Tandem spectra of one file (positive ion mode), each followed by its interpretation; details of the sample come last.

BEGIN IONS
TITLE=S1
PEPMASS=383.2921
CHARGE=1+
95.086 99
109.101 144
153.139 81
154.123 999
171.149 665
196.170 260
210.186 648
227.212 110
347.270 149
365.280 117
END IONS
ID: C21H39N2O4+; most likely C21H38N2O4 as [M+H]+. No structure assigned. Estimated probability 0.75. It comes off at 4.6 min.
Peak formulas, by exact mass: m/z 365.280 C21H37N2O3+ loss of H2O | m/z 347.270 C21H35N2O2+ loss of 2 H2O | m/z 210.186 C13H24NO+ | m/z 196.170 C12H22NO+ | m/z 171.149 C9H19N2O+ | m/z 154.123 C9H16NO+ | m/z 153.139 C9H17N2+ | m/z 109.101 C8H13+ | m/z 95.086 C7H11+

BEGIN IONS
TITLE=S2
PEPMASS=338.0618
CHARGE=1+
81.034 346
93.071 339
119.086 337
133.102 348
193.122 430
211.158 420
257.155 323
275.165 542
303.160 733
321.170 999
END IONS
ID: Small ions: 133.102 C10H13+, 119.086 C9H11+, 93.071 C7H9+, 81.034 C5H5O+. Formula: undetermined. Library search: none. It comes off at 4.6 min.

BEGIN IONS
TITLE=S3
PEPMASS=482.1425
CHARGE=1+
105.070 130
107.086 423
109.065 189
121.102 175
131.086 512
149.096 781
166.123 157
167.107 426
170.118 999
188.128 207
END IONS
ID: Small ions: 131.086 C10H11+, 121.102 C9H13+, 109.065 C7H9O+, 107.086 C8H11+, 105.070 C8H9+. Candidate ion formulas, none certain: C18H29NO12P+ 0.38. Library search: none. It comes off at 4.8 min.

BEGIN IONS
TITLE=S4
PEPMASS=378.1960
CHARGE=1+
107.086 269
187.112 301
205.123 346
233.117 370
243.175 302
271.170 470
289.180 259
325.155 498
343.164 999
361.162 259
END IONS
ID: Small ions: 107.086 C8H11+. Formula: undetermined. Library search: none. It comes off at 4.8 min.

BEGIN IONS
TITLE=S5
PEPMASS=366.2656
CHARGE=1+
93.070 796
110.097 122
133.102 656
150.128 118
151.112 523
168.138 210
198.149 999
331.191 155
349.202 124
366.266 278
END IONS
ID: Tentative composition C21H36NO4+. Estimated probability 0.79. It comes off at 4.9 min.
Peak formulas, by exact mass: m/z 366.266 C21H36NO4+ (precursor) | m/z 198.149 C11H20NO2+ | m/z 168.138 C10H18NO+ | m/z 151.112 C10H15O+ | m/z 150.128 C10H16N+ | m/z 133.102 C10H13+ | m/z 110.097 C7H12N+ | m/z 93.070 C7H9+

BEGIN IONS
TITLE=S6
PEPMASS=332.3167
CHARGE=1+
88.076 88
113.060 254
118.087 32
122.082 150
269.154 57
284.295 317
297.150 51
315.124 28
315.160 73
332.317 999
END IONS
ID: Tentative composition C19H42NO3+. Estimated probability 0.63. It comes off at 4.9 min.
Peak formulas, by exact mass: m/z 332.317 C19H42NO3+ (precursor) | m/z 284.295 C18H38NO+ loss of CH4O2 | m/z 122.082 C4H12NO3+ | m/z 118.087 C5H12NO2+ | m/z 113.060 C6H9O2+ | m/z 88.076 C4H10NO+

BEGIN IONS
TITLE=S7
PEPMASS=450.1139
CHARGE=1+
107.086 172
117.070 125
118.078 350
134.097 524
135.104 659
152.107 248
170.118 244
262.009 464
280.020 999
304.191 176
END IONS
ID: Tentative composition C22H25ClNO5S+. Estimated probability 0.58. It comes off at 5.0 min.
Ranked candidates for C22H24ClNO5S [M+H]+: COC(=O)C1CC2(CCC1NS(=O)(=O)c1ccc(Oc3ccccc3Cl)cc1)CC2: 20% | something else: 80%
Peak formulas, by exact mass: m/z 280.020 C13H11ClNO2S+ | m/z 262.009 C13H9ClNOS+ | m/z 170.118 C9H16NO2+ | m/z 152.107 C9H14NO+ | m/z 135.104 C9H13N+• | m/z 134.097 C9H12N+ | m/z 118.078 C9H10+• | m/z 117.070 C9H9+ | m/z 107.086 C8H11+

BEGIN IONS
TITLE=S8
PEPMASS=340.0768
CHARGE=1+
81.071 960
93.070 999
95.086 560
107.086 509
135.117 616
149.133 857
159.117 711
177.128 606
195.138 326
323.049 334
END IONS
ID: Small ions: 135.117 C10H15+, 107.086 C8H11+, 95.086 C7H11+, 93.070 C7H9+, 81.071 C6H9+. Candidate ion formulas, none certain: C16H19ClNO3S+ 0.11. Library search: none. It comes off at 5.0 min.

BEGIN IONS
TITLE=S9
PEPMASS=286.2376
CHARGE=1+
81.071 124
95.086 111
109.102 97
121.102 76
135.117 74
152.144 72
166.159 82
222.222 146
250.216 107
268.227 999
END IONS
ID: [M+H]+ of C16H31NO3; a weak lead is Gly-C14:0, CCCCCCCCCCCCCC(=O)NCC(=O)O or something close to it. Estimated probability 0.54. It comes off at 5.1 min.
Peak formulas, by exact mass: m/z 268.227 C16H30NO2+ loss of H2O | m/z 222.222 C15H28N+ loss of CH2O2 + H2O | m/z 166.159 C11H20N+ | m/z 152.144 C10H18N+ | m/z 135.117 C10H15+ | m/z 121.102 C9H13+ | m/z 109.102 C8H13+ | m/z 95.086 C7H11+ | m/z 81.071 C6H9+

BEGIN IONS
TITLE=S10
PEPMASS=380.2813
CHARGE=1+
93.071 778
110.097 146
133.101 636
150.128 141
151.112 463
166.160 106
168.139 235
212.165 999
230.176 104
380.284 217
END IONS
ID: C22H38NO4+; most likely C22H37NO4 as [M+H]+. No structure assigned. Class: Fatty Acyls. Estimated probability 0.84. It comes off at 5.1 min.
Peak formulas, by exact mass: m/z 380.284 C22H38NO4+ (precursor) | m/z 230.176 C12H24NO3+ | m/z 212.165 C12H22NO2+ | m/z 168.139 C10H18NO+ | m/z 166.160 C11H20N+ | m/z 151.112 C10H15O+ | m/z 150.128 C10H16N+ | m/z 133.101 C10H13+ | m/z 110.097 C7H12N+ | m/z 93.071 C7H9+

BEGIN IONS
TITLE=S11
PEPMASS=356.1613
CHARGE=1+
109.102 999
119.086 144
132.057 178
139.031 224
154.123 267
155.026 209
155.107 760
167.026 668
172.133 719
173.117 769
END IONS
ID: Small ions: 154.123 C9H16NO+, 119.086 C9H11+, 109.102 C8H13+. Formula: undetermined. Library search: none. It comes off at 5.3 min.

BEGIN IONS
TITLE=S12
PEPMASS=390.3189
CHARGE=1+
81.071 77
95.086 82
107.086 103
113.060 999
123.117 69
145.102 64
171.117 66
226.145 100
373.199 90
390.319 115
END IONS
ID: Small ions: 171.117 C13H15+, 145.102 C11H13+, 123.117 C9H15+, 113.060 C6H9O2+, 107.086 C8H11+, 95.086 C7H11+, 81.071 C6H9+. Formula: undetermined. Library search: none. It comes off at 5.3 min.

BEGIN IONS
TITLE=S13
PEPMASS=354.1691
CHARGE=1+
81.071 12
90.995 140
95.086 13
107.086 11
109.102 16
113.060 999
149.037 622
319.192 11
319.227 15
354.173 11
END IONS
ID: Small ions: 113.060 C6H9O2+. Candidate ion formulas, none certain: C14H29NO7P+ 0.27. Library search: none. It comes off at 5.4 min.

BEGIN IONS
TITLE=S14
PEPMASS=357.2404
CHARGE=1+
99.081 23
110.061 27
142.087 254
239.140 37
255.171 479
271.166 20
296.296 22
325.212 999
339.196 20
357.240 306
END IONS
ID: C18H33N2O5+; most likely C18H32N2O5 as [M+H]+. No structure assigned. Estimated probability 0.73. It comes off at 5.5 min.
Peak formulas, by exact mass: m/z 357.240 C18H33N2O5+ (precursor) | m/z 325.212 C17H29N2O4+ loss of CH4O | m/z 255.171 C13H23N2O3+ | m/z 142.087 C7H12NO2+

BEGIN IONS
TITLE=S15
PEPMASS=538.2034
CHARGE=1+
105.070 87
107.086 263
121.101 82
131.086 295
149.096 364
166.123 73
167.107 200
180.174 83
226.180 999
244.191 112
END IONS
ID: Small ions: 131.086 C10H11+, 121.101 C9H13+, 107.086 C8H11+, 105.070 C8H9+. Candidate ion formulas, none certain: C24H32N3O11+ 0.25. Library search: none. It comes off at 5.7 min.

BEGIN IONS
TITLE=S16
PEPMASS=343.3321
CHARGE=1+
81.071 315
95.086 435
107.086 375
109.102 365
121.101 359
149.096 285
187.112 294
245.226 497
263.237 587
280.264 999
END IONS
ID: Small ions: 121.101 C9H13+, 109.102 C8H13+, 107.086 C8H11+, 95.086 C7H11+, 81.071 C6H9+. Candidate ion formulas, none certain: C20H43N2O2+ 0.34. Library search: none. It comes off at 5.8 min.

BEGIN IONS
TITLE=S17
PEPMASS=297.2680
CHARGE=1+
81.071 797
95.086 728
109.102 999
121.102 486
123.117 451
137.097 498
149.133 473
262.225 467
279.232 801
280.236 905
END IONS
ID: Small ions: 95.086 C7H11+, 81.071 C6H9+. Formula: undetermined. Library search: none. It comes off at 6.1 min.

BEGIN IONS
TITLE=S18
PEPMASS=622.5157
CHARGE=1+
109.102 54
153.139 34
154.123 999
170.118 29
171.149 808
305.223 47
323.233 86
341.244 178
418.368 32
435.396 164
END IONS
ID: Candidate ion formulas, none certain: C36H68N3O5+ 0.57. If C36H68N3O5+: main product ions: 435.396 C27H51N2O2+, 341.244 C18H33N2O4+, 323.233 C18H31N2O3+, 305.223 C18H29N2O2+, 171.149 C9H19N2O+, 154.123 C9H16NO+, 109.102 C8H13+. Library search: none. It comes off at 7.6 min.

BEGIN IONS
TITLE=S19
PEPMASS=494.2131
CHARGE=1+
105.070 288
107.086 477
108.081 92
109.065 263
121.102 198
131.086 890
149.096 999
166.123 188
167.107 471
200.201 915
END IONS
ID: Small ions: 166.123 C10H16NO+, 131.086 C10H11+, 121.102 C9H13+, 109.065 C7H9O+, 108.081 C7H10N+, 107.086 C8H11+, 105.070 C8H9+. Candidate ion formulas, none certain: C23H32N3O9+ 0.35. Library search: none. It comes off at 8.0 min.

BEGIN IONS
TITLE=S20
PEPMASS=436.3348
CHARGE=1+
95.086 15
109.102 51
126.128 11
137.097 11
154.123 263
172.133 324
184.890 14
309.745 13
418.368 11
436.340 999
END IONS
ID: Small ions: 109.102 C8H13+. Candidate ion formulas, none certain: C26H47NO2P+ 0.11. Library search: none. It comes off at 8.4 min.

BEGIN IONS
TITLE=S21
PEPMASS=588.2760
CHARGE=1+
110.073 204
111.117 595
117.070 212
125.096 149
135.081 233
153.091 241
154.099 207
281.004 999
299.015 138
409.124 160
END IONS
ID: Small ions: 117.070 C9H9+, 111.117 C8H15+. Formula: undetermined. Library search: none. It comes off at 10.1 min.

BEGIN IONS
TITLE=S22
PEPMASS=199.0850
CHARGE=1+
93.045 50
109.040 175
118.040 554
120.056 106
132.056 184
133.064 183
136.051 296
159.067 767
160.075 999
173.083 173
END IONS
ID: Small ions: 132.056 C7H6N3+, 120.056 C6H6N3+, 109.040 C5H5N2O+. Formula: undetermined. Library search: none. It comes off at 10.9 min.

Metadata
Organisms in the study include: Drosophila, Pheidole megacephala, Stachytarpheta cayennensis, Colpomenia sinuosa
Acquired on: Q Exactive
Run details: method: C18 reverse phase, positive mode, Q Exactive; extract: methanol (100%); material: seawater dissolved organic matter; latitude and longitude as deposited: 21.65 N, 158.07 W
Dataset: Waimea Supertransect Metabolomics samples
